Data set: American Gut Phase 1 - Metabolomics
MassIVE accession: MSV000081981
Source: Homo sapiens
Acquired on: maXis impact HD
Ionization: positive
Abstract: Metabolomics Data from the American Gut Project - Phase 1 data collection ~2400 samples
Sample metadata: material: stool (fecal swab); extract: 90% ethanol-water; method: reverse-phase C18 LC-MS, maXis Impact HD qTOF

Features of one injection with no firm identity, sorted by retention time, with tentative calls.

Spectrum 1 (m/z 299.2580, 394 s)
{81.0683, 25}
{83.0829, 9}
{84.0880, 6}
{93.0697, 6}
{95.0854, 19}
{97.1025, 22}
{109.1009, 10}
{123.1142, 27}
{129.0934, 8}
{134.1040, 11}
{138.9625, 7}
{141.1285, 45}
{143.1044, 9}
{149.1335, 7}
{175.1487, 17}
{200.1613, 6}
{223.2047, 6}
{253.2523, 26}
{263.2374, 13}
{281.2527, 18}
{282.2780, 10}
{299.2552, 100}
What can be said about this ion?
Ion formula C18H35O3+; adduct and structure open.

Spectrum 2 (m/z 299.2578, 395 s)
{81.0692, 11} = C6H9+
{83.0840, 11}
{95.0853, 9} = C7H11+
{97.1010, 11} = C7H13+
{109.1010, 7} = C8H13+
{111.1161, 8} = C8H15+
{121.0997, 6} = C9H13+
{123.1162, 12} = C9H15+
{125.1337, 5}
{133.1004, 4} = C10H13+
{137.1315, 5} = C10H17+
{141.1276, 32} = C9H17O+
{161.1320, 4} = C12H17+
{165.1277, 6}
{179.1428, 4}
{235.2425, 4}
{245.2267, 10} = C18H29+ loss of 3 H2O
{253.2510, 24} = C17H33O+ loss of CH2O2
{263.2361, 18} = C18H31O+ loss of 2 H2O
{281.2495, 24}
{282.2543, 4}
{299.2581, 100} = precursor
Best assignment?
Ion C18H35O3+, likely [M+H]+ of C18H34O3; structure open. (p = 0.88).
Structure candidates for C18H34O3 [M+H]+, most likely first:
- 0.26 10-Oxooctadecanoic acid, CCCCCCCCC(=O)CCCCCCCCC(=O)O
- 0.05 FA 18:1+1O, CCCCCCCCC1OC1CCCCCCCC(=O)O
- 0.69 none of these

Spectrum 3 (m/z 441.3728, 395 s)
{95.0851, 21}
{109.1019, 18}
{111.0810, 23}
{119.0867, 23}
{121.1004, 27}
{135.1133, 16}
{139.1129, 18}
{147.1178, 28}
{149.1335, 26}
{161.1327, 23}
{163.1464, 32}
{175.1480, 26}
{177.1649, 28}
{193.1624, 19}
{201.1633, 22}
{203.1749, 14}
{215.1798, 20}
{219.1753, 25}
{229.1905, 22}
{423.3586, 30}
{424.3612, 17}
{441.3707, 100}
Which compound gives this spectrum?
Ion formula C30H49O2+; adduct and structure open.

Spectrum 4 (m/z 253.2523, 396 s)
{79.0561, 6}
{81.0683, 5}
{97.1007, 11} = C7H13+
{109.0960, 4}
{111.1174, 8}
{123.1167, 27} = C9H15+
{137.1324, 7} = C10H17+
{141.1270, 66} = C9H17O+
{151.1434, 6}
{155.1447, 5}
{183.1358, 3}
{183.1676, 5}
{199.8429, 5}
{209.1526, 5}
{214.9900, 5}
{235.2472, 5}
{236.2491, 3}
{253.2528, 100} = precursor
What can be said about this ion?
Tentative composition C17H33O+. A better scan would help confirm this. (p = 0.84).
Structure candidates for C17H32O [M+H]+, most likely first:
- 0.25 Siphonarienone, CCCC(C)CC(C)CC(C)C=C(C)C(=O)CC
- 0.06 5-methylhexadeca-5,13-dien-7-ol, CCC=CCCCCCC(O)C=C(C)CCCC
- 0.04 heptadec-16-en-7-one, C=CCCCCCCCCC(=O)CCCCCC
- 0.65 none of these

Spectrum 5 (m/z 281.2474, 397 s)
{81.0696, 30} = C6H9+
{83.0844, 24} = C6H11+
{85.0656, 15}
{95.0859, 29} = C7H11+
{97.1016, 12} = C7H13+
{109.1012, 16} = C8H13+
{111.1166, 30} = C8H15+
{119.0849, 6} = C9H11+
{123.0794, 7} = C8H11O+
{123.1162, 20} = C9H15+
{133.0991, 7}
{141.1278, 100}
{142.1292, 9}
{147.1162, 14} = C11H15+
{169.1569, 11} = C11H21O+
{211.1728, 7}
{245.2235, 21}
{246.2315, 8}
{253.2518, 26} = C17H33O+ loss of CO
{263.2402, 15}
{264.2387, 8}
{281.2468, 16} = precursor
Best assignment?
Ion formula C18H33O2+; adduct and structure open. (p = 1.00)

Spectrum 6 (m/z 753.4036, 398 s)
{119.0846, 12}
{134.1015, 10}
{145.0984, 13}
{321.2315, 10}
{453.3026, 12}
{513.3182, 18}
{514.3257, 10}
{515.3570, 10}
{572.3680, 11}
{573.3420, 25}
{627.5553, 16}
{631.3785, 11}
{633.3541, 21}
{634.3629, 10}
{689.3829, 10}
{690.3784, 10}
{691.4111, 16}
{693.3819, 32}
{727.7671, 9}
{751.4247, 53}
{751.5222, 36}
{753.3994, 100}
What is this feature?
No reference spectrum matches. No formula scored well. Neutral losses: C2H4O2 to 693.3819, CH2O2 + H2O to 689.3829. Low-mass fragments fit 119.0846 C9H11+.

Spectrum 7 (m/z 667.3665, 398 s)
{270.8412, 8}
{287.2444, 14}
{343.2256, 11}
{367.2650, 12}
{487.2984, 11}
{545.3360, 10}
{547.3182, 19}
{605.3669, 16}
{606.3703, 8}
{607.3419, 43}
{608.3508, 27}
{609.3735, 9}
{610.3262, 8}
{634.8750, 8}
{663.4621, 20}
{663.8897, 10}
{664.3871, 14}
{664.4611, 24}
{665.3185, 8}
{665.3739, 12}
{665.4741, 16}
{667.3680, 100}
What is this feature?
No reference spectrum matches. No formula scored well. Neutral losses: C2H4O2 to 607.3419, C6H12O6 to 487.2984.

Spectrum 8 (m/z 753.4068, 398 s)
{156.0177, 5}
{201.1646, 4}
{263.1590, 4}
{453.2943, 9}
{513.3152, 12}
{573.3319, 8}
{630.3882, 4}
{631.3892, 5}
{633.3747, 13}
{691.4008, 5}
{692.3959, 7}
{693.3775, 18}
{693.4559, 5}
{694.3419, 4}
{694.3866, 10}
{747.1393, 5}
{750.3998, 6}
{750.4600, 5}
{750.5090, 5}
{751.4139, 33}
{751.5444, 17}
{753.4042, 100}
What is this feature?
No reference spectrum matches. No formula scored well.

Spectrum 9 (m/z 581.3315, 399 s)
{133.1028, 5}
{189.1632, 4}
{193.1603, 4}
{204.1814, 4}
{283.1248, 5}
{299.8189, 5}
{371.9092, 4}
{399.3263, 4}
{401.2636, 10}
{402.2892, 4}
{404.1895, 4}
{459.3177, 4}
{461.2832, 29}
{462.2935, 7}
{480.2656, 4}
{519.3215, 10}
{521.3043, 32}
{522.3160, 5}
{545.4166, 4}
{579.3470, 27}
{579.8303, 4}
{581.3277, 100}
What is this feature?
Tentative composition C31H49O10+. A better scan would help confirm this.

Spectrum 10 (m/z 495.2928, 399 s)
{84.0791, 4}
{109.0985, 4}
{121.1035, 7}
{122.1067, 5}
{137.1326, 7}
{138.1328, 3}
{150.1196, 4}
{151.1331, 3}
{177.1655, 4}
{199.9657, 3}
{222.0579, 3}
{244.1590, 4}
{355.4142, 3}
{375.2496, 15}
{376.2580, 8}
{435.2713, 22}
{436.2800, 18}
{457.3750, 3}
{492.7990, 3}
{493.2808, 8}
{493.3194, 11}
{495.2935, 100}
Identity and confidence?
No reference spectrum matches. No formula scored well. Neutral losses: C2H4O2 to 435.2713. Low-mass fragments fit 137.1326 C10H17+.

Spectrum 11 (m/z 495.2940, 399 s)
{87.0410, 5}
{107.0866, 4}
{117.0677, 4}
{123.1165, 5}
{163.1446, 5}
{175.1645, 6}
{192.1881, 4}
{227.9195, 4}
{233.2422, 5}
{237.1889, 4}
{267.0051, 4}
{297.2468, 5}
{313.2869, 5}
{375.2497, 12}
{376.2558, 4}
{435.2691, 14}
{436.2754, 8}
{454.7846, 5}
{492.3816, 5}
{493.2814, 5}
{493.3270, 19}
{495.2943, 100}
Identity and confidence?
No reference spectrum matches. No formula scored well. Neutral losses: C2H4O2 to 435.2691. Low-mass fragments fit 123.1165 C9H15+.

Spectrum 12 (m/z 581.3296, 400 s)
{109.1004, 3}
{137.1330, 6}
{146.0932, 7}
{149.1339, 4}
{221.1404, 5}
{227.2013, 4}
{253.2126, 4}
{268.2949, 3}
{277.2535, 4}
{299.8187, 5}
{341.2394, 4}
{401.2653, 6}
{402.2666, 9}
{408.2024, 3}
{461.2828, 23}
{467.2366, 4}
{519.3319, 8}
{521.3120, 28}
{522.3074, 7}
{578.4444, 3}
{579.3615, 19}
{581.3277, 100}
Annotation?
Tentative composition C29H50NaO10+. A better scan would help confirm this.

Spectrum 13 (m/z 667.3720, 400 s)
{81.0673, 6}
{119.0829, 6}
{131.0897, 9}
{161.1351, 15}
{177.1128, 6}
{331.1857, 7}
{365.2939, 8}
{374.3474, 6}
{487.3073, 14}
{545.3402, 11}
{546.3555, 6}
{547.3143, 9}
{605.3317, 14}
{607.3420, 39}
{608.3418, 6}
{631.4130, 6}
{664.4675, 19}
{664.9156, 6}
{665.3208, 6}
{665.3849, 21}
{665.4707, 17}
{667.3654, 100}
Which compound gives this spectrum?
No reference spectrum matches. No formula scored well. Neutral losses: C6H12O6 to 487.3073.

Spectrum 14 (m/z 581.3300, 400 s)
{121.0979, 2}
{131.0326, 3} = C5H7O4+
{133.1010, 3} = C10H13+
{144.0756, 2}
{149.1359, 2}
{166.0910, 2}
{221.1425, 6}
{276.1330, 2} = C16H20O4+•
{279.8221, 3}
{333.1902, 3} = C16H29O7+
{401.2666, 6} = C25H37O4+
{402.2751, 3} = C25H38O4+•
{461.2864, 9} = C27H41O6+
{461.3251, 2} = C28H45O5+
{462.2892, 4}
{518.6960, 2}
{521.3101, 12} = C29H45O8+ loss of C2H4O2
{522.3159, 6}
{537.3372, 3} = C30H49O8+ loss of CO2
{579.3535, 19}
{579.4222, 2}
{581.3312, 100} = precursor
What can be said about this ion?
Tentative composition C31H49O10+. A better scan would help confirm this. (p = 0.77)

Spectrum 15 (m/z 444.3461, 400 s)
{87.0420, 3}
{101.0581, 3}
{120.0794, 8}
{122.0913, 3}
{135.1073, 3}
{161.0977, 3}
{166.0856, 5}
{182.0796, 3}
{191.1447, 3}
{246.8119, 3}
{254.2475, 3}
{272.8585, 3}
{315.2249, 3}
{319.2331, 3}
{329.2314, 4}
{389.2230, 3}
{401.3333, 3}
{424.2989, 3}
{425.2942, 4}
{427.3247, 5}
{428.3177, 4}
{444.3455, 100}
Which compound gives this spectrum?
Tentative composition C28H46NO3+.

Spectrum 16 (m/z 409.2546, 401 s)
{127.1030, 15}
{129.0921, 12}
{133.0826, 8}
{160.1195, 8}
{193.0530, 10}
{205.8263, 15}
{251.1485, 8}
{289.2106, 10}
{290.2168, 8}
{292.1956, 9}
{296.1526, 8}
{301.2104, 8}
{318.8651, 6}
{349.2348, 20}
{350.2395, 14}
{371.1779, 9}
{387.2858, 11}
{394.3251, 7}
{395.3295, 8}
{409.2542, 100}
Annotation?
Tentative composition C21H38NaO6+. A better scan would help confirm this.

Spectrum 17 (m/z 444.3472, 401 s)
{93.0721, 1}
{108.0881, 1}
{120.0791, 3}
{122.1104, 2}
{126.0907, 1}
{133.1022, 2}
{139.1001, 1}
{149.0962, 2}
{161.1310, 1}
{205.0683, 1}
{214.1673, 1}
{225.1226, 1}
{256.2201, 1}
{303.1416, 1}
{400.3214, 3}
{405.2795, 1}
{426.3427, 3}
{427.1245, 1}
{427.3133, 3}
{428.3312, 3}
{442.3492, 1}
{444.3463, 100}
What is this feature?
Tentative composition C28H46NO3+.

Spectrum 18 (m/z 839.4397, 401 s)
{185.1321, 11} = C14H17+
{229.2071, 5}
{247.2035, 6}
{261.1422, 6}
{291.2332, 5}
{439.3060, 6} = C25H43O6+
{479.3139, 8} = C29H44NaO4+
{480.3164, 5} = C29H45NaO4+•
{538.3649, 5}
{539.3337, 7} = C31H48NaO6+
{597.3743, 9} = C34H54NaO7+
{599.3344, 6} = C29H52NaO11+
{659.3754, 10} = C35H56NaO10+
{660.3819, 7} = C35H57NaO10+•
{719.3924, 14}
{720.4229, 5}
{779.4197, 15}
{780.4214, 10}
{835.4508, 5}
{836.4126, 5}
{837.4691, 12}
{839.4386, 100} = precursor
Which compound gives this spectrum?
Tentative composition C41H68NaO16+. (p = 0.79)

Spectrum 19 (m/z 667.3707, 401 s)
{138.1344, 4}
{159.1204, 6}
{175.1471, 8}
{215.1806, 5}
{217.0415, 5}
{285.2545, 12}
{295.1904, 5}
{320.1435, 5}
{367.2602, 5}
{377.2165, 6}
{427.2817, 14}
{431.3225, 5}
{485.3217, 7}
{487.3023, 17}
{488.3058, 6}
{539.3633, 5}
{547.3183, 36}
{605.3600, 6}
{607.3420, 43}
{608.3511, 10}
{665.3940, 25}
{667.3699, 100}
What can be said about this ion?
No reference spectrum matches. No formula scored well.

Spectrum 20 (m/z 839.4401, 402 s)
{117.0727, 5}
{147.0896, 5}
{355.2899, 5}
{399.3085, 5}
{407.2595, 5} = C20H39O8+
{479.3085, 10} = C29H44NaO4+
{538.3631, 4} = C32H51NaO5+•
{539.3314, 16} = C31H48NaO6+
{539.8186, 6}
{599.3510, 14} = C33H52NaO8+
{600.3807, 5}
{657.3908, 6} = C36H58NaO9+
{659.3813, 6} = C30H59O15+
{717.4171, 4}
{719.3917, 10} = C37H60NaO12+
{758.7621, 4}
{777.4390, 11} = C40H66NaO13+ loss of CH2O3
{779.4236, 25}
{780.4230, 9}
{835.4658, 5}
{837.4570, 28}
{839.4409, 100} = precursor
Which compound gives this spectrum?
Tentative composition C41H68NaO16+. (p = 0.55)

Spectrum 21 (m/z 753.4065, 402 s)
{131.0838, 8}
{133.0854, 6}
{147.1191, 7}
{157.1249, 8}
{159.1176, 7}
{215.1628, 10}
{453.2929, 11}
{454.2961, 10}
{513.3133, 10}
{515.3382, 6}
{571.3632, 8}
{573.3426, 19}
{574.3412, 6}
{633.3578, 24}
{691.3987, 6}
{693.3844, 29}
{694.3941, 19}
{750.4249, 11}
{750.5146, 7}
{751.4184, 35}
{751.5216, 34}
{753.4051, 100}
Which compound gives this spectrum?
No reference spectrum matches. No formula scored well. Neutral losses: C2H4O2 to 693.3844, C6H12O6 to 573.3426.

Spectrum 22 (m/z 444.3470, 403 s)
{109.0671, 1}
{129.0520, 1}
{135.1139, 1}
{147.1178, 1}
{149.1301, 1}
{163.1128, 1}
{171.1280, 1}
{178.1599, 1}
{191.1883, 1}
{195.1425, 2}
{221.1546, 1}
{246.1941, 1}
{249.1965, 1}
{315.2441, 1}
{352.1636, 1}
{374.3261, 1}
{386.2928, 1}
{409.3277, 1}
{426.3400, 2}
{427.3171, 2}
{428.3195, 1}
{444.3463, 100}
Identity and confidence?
Tentative composition C28H46NO3+.
